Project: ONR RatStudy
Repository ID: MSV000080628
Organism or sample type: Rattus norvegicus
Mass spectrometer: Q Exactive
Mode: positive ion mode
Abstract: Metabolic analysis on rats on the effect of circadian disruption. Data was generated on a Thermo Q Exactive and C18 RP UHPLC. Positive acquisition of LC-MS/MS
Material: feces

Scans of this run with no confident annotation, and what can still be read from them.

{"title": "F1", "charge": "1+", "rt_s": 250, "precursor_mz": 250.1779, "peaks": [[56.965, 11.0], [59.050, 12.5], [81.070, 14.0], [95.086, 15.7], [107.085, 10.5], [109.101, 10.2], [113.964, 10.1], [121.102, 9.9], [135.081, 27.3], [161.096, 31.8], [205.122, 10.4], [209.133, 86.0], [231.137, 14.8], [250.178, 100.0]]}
Ion formula C13H25NNaO2+; adduct and structure open. Another ion of the same compound would help confirm this.

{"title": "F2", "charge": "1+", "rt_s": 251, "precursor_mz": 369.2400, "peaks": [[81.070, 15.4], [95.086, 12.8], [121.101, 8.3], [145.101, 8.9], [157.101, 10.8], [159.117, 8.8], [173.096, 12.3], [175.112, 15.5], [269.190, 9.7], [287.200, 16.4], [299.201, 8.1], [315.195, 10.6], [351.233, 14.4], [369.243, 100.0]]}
Ion formula probably C24H33O3+. A better scan would help confirm this. Estimated probability 0.71.
Peaks:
  81.070 = C6H9+
  95.086 = C7H11+
  145.101 = C11H13+
  157.101 = C12H13+
  159.117 = C12H15+
  173.096 = C12H13O+
  175.112 = C12H15O+
  269.190 = C19H25O+
  287.200 = C19H27O2+ (C5H6O lost)
  299.201 = C20H27O2+ (C4H6O lost)
  315.195 = C20H27O3+ (C4H6 lost)
  351.233 = C24H31O2+ (H2O lost)
  369.243 = precursor

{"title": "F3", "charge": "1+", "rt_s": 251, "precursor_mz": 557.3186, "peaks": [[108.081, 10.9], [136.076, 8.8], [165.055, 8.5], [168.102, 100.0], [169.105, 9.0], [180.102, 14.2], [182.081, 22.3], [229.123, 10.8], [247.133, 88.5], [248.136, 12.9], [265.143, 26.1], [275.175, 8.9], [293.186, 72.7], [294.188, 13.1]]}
Low-mass fragments fit 108.081 C7H10N+. Formula: undetermined. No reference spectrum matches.

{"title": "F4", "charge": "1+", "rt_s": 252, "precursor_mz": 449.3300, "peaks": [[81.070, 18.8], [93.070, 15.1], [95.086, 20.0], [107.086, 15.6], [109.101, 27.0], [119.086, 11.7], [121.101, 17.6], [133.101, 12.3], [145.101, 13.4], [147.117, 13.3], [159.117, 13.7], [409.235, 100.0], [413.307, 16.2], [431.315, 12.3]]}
Precursor loses 2 H2O to 413.307. Low-mass fragments fit 159.117 C12H15+, 147.117 C11H15+, 145.101 C11H13+, 133.101 C10H13+, 119.086 C9H11+, 109.101 C8H13+, 107.086 C8H11+, 95.086 C7H11+, 93.070 C7H9+, 81.070 C6H9+. Formula: undetermined. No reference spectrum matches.

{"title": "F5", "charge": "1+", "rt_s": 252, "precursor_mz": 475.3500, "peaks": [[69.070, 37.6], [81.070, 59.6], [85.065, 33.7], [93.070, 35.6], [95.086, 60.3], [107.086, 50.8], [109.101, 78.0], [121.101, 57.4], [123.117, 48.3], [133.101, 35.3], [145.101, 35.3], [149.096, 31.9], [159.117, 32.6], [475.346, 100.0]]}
Low-mass fragments fit 159.117 C12H15+, 145.101 C11H13+, 133.101 C10H13+, 123.117 C9H15+, 109.101 C8H13+, 107.086 C8H11+, 95.086 C7H11+, 93.070 C7H9+, 81.070 C6H9+, 69.070 C5H9+. Ranked ion formulas (unconfirmed): C28H47N2O4+, score 0.26; C23H47N4O6+, score 0.25. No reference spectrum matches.

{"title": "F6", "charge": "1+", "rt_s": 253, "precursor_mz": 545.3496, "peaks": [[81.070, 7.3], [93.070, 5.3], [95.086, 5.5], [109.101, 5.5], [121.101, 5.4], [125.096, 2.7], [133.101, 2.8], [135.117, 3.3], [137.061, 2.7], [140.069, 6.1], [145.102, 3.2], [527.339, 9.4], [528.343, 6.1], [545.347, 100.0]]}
Precursor loses H2O to 527.339. Low-mass fragments fit 145.102 C11H13+, 135.117 C10H15+, 133.101 C10H13+, 109.101 C8H13+, 95.086 C7H11+, 93.070 C7H9+, 81.070 C6H9+. Formula: undetermined. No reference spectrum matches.

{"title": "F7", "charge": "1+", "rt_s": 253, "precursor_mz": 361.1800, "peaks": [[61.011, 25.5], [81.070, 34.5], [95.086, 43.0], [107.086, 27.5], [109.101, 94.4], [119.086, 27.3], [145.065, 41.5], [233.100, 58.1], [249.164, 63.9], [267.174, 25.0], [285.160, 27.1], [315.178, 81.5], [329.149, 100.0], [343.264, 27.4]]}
Ion formula probably C21H29O3S+. Estimated probability 0.70.
Peaks:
  61.011 = C2H5S+
  81.070 = C6H9+
  95.086 = C7H11+
  107.086 = C8H11+
  109.101 = C8H13+
  119.086 = C9H11+
  145.065 = C10H9O+
  233.100 = C14H17OS+
  249.164 = C19H21+
  267.174 = C19H23O+ (C2H6O2S lost)
  315.178 = C20H27OS+ (CH2O2 lost)

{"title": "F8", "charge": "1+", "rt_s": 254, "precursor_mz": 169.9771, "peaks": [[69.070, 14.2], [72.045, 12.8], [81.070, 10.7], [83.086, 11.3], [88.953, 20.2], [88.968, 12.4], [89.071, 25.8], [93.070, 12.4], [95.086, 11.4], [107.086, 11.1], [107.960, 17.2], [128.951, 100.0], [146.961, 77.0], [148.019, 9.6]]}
Reads as metal adduct ion. Estimated probability 0.53.

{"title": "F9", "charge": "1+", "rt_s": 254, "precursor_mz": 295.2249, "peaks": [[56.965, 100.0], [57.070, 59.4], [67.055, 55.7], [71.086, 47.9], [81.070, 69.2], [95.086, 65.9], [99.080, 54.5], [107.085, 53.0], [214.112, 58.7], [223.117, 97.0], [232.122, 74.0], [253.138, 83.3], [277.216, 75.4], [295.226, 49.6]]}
C18H31O3+; most likely C18H30O3 as [M+H]+. No structure assigned. Estimated probability 0.75.
Peaks:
  57.070 = C4H9+
  67.055 = C5H7+
  71.086 = C5H11+
  81.070 = C6H9+
  95.086 = C7H11+
  99.080 = C6H11O+
  107.085 = C8H11+
  277.216 = C18H29O2+ (H2O lost)
  295.226 = precursor

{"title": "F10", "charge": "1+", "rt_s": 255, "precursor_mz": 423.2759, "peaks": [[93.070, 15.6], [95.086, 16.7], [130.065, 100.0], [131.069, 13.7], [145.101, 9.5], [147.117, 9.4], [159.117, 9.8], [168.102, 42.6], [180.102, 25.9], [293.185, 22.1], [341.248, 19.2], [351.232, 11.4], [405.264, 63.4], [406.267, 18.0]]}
Ion formula probably C24H39O6+. A better scan would help confirm this. Much of the strong signal is not assigned to this ion.

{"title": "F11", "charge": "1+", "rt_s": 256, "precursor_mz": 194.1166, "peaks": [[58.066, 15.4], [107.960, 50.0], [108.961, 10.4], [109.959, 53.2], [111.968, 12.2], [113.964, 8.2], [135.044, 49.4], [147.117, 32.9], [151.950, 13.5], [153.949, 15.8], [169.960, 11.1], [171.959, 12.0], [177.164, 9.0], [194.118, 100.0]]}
C11H16NO2+; most likely C11H15NO2 as [M+H]+. No structure assigned.

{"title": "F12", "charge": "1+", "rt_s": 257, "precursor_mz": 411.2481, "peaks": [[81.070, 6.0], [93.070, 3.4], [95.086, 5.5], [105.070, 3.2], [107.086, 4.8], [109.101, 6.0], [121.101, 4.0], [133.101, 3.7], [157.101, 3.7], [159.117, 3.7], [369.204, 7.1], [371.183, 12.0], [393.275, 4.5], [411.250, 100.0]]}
C24H36NaO4+; most likely C24H36O4 as [M+Na]+. No structure assigned. Estimated probability 0.76.
Peaks:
  81.070 = C6H9+
  93.070 = C7H9+
  95.086 = C7H11+
  105.070 = C8H9+
  107.086 = C8H11+
  109.101 = C8H13+
  133.101 = C10H13+
  157.101 = C12H13+
  159.117 = C12H15+
  369.204 = C21H30NaO4+ (C3H6 lost)
  411.250 = precursor

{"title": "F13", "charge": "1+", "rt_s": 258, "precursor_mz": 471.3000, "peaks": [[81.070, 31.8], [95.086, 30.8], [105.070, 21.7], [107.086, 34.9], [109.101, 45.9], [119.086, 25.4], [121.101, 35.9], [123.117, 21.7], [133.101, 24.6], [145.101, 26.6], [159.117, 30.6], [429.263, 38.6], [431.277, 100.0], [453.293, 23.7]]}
Low-mass fragments fit 159.117 C12H15+, 145.101 C11H13+, 133.101 C10H13+, 123.117 C9H15+, 119.086 C9H11+, 109.101 C8H13+, 107.086 C8H11+, 105.070 C8H9+, 95.086 C7H11+, 81.070 C6H9+. Formula: undetermined. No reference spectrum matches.

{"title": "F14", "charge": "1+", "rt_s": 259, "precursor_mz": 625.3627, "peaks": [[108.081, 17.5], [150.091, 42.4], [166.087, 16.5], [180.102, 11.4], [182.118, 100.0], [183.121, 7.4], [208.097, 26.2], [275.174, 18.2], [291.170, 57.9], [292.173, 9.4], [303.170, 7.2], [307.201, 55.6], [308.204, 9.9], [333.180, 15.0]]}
Ion formula probably C34H49N4O7+. Estimated probability 0.69.
Peaks:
  108.081 = C7H10N+
  150.091 = C9H12NO+
  166.087 = C9H12NO2+
  180.102 = C10H14NO2+
  182.118 = C10H16NO2+
  208.097 = C11H14NO3+
  275.174 = C16H23N2O2+
  291.170 = C16H23N2O3+
  303.170 = C17H23N2O3+
  307.201 = C17H27N2O3+
  333.180 = C18H25N2O4+

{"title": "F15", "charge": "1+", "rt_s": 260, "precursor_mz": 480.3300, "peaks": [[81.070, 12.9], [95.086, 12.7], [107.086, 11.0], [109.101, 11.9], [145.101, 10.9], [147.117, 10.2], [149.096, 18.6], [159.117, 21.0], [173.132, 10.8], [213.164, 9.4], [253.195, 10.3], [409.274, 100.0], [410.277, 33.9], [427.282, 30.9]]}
C27H46NO6+; most likely C27H42O6 as [M+NH4]+. No structure assigned. A better scan would help confirm this. Estimated probability 0.83.
Peaks:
  81.070 = C6H9+
  95.086 = C7H11+
  107.086 = C8H11+
  109.101 = C8H13+
  145.101 = C11H13+
  147.117 = C11H15+
  149.096 = C10H13O+
  159.117 = C12H15+
  173.132 = C13H17+
  213.164 = C16H21+
  253.195 = C19H25+
  409.274 = C27H37O3+ (H9NO3 lost)
  427.282 = C27H39O4+ (2 H2O + NH3 lost)

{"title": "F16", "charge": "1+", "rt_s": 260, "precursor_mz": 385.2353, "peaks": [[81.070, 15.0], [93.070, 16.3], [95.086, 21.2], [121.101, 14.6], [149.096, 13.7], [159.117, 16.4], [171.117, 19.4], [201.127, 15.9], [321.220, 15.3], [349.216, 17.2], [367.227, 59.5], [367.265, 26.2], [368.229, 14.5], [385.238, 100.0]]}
Ion formula probably C22H34NaO4+. Another ion of the same compound would help confirm this. Estimated probability 0.86.
Peaks:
  81.070 = C6H9+
  93.070 = C7H9+
  95.086 = C7H11+
  149.096 = C10H13O+
  159.117 = C12H15+
  171.117 = C13H15+
  201.127 = C14H17O+
  321.220 = C21H30NaO+ (CH2O2 + H2O lost)
  367.227 = C22H32NaO3+ (H2O lost)
  385.238 = precursor

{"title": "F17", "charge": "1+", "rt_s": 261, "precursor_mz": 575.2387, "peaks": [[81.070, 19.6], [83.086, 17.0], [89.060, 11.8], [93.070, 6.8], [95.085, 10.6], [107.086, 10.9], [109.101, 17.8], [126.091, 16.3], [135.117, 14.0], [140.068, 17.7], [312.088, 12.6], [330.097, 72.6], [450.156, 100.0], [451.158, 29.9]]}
Low-mass fragments fit 135.117 C10H15+, 109.101 C8H13+, 107.086 C8H11+, 95.085 C7H11+, 93.070 C7H9+, 89.060 C4H9O2+, 83.086 C6H11+, 81.070 C6H9+. Formula: undetermined. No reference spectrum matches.

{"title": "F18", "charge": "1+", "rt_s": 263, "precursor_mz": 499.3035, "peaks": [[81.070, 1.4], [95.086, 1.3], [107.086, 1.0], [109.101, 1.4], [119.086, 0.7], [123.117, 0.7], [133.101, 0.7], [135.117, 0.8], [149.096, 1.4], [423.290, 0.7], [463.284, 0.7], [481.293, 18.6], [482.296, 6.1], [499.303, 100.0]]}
C28H44NaO6+; most likely C28H44O6 as [M+Na]+. No structure assigned. Estimated probability 0.87.
Peaks:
  81.070 = C6H9+
  95.086 = C7H11+
  107.086 = C8H11+
  109.101 = C8H13+
  135.117 = C10H15+
  149.096 = C10H13O+
  481.293 = C28H42NaO5+ (H2O lost)
  499.303 = precursor

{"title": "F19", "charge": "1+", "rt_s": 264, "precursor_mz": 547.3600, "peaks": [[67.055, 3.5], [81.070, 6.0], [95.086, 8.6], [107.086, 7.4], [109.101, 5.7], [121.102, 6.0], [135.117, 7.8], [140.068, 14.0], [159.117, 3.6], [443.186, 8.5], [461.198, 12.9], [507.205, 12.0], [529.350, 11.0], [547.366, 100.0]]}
Precursor loses H2O to 529.350. Low-mass fragments fit 159.117 C12H15+, 135.117 C10H15+, 109.101 C8H13+, 107.086 C8H11+, 95.086 C7H11+, 81.070 C6H9+, 67.055 C5H7+. Formula: undetermined. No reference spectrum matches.

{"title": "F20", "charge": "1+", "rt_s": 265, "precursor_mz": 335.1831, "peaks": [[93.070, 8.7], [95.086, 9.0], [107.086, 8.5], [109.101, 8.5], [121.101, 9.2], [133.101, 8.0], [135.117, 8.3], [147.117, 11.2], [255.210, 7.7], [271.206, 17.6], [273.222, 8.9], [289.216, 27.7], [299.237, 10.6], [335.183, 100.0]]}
Ion formula probably C19H27O5+. The call may need more than this one scan. Estimated probability 0.58.
Peaks:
  93.070 = C7H9+
  95.086 = C7H11+
  107.086 = C8H11+
  109.101 = C8H13+
  133.101 = C10H13+
  135.117 = C10H15+
  147.117 = C11H15+
  335.183 = precursor

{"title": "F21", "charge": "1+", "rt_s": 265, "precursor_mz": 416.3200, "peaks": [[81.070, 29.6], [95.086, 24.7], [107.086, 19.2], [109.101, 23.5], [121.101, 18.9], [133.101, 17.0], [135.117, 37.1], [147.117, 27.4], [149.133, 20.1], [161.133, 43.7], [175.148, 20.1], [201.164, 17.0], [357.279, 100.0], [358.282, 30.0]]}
Low-mass fragments fit 161.133 C12H17+, 149.133 C11H17+, 147.117 C11H15+, 135.117 C10H15+, 133.101 C10H13+, 109.101 C8H13+, 107.086 C8H11+, 95.086 C7H11+, 81.070 C6H9+. Formula: undetermined. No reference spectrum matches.

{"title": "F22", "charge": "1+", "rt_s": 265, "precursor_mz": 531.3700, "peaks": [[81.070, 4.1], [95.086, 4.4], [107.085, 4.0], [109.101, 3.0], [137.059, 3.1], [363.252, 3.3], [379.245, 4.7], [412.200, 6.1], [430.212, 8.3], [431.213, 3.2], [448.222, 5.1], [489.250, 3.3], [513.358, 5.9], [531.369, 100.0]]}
Precursor loses H2O to 513.358. Low-mass fragments fit 109.101 C8H13+, 107.085 C8H11+, 95.086 C7H11+, 81.070 C6H9+. Formula: undetermined. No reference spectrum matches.

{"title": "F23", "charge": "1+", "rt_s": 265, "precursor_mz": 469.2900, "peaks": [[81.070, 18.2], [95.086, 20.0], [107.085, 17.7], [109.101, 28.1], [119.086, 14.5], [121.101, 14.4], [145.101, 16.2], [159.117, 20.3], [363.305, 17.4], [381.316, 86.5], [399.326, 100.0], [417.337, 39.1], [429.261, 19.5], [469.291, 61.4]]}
Low-mass fragments fit 159.117 C12H15+, 145.101 C11H13+, 119.086 C9H11+, 109.101 C8H13+, 107.085 C8H11+, 95.086 C7H11+, 81.070 C6H9+. Formula: undetermined. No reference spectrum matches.

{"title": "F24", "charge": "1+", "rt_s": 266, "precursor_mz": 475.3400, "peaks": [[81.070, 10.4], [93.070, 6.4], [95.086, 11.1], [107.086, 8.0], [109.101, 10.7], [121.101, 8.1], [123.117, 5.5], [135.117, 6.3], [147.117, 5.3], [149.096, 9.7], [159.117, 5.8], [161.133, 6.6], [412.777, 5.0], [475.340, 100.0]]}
Ion formula probably C29H47O5+. Estimated probability 0.76.
Peaks:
  81.070 = C6H9+
  93.070 = C7H9+
  95.086 = C7H11+
  107.086 = C8H11+
  109.101 = C8H13+
  123.117 = C9H15+
  135.117 = C10H15+
  147.117 = C11H15+
  149.096 = C10H13O+
  159.117 = C12H15+
  161.133 = C12H17+
  475.340 = precursor

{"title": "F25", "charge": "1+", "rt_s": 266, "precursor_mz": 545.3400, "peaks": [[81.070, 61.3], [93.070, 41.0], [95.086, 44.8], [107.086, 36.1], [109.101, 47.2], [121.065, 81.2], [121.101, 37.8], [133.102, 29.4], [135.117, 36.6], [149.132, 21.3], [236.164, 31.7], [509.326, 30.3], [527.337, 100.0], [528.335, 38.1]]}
Ion formula probably C30H50NaO7+. The call may need more than this one scan. Estimated probability 0.58.
Peaks:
  81.070 = C6H9+
  93.070 = C7H9+
  95.086 = C7H11+
  107.086 = C8H11+
  109.101 = C8H13+
  121.065 = C8H9O+
  133.102 = C10H13+
  135.117 = C10H15+
  149.132 = C11H17+
  527.337 = C30H48NaO6+ (H2O lost)

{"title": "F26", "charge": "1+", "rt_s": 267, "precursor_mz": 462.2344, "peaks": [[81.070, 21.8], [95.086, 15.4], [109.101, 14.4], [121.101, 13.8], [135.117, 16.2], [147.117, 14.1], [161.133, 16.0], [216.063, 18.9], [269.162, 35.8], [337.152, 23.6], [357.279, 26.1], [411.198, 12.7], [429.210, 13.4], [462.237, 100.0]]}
Low-mass fragments fit 161.133 C12H17+, 147.117 C11H15+, 135.117 C10H15+, 109.101 C8H13+, 95.086 C7H11+, 81.070 C6H9+. Formula: undetermined. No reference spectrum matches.

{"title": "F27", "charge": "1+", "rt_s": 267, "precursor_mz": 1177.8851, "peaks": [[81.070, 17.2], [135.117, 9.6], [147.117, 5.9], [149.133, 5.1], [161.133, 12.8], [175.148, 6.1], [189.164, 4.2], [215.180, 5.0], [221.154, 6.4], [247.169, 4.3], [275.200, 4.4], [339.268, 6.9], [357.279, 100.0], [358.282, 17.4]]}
Low-mass fragments fit 161.133 C12H17+, 149.133 C11H17+, 147.117 C11H15+, 135.117 C10H15+, 81.070 C6H9+. Formula: undetermined. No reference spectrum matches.

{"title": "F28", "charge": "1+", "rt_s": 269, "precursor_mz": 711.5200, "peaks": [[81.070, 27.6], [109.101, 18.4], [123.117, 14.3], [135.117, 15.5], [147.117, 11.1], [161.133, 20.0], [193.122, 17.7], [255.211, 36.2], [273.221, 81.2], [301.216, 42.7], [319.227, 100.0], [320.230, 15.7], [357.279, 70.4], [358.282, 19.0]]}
Low-mass fragments fit 161.133 C12H17+, 147.117 C11H15+, 135.117 C10H15+, 123.117 C9H15+, 109.101 C8H13+, 81.070 C6H9+. Formula: undetermined. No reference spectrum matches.

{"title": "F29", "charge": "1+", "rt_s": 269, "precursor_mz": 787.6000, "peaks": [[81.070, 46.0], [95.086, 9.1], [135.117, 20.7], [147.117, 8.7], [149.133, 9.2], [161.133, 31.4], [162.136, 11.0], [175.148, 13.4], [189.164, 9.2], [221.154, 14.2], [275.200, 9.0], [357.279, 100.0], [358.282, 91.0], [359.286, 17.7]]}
Ion formula probably C48H81O8+. What was isolated is the M+2 isotope of that ion. Estimated probability 0.87.
